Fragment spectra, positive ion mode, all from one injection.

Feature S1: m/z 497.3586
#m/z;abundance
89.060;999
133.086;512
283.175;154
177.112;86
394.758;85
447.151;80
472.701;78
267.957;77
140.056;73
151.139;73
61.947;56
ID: Candidate ion formulas, none certain: C27H49N2O6+ (47% of fragment height). Fragments with one fitting formula: 133.086 C6H13O3+, 89.060 C4H9O2+. Commonly read as 133.086 (polyethylene glycol unit), 89.060 (polyethylene glycol unit), though other structures fit. RT 6.3 min.

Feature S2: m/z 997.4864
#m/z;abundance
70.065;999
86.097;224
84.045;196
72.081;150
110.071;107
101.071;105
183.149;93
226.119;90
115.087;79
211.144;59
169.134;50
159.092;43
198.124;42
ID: Fragments with one fitting formula: 115.087 C5H11N2O+, 110.071 C5H8N3+, 101.071 C4H9N2O+, 86.097 C5H12N+, 84.045 C4H6NO+, 72.081 C4H10N+, 70.065 C4H8N+. Commonly read as 86.097 (leucine or isoleucine immonium), 84.045 (glutamate or glutamine fragment), 70.065 (proline immonium), though other structures fit. RT 4.2 min.

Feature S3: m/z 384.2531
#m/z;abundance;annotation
189.128;999;C13H17O+
190.131;185;
133.065;134;C9H9O+
74.097;84;
235.076;61;
221.827;53;
297.312;53;
301.027;52;
350.353;51;
125.993;47;
ID: Best ion formula, uncertain: C24H34NO3+. A better scan would help confirm this. (p = 0.84). RT 6.0 min.

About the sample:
Species: Homo sapiens
MS platform: Q Exactive
Study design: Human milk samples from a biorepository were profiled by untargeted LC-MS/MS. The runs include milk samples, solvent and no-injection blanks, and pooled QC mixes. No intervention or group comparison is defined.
Sample metadata: material: human milk
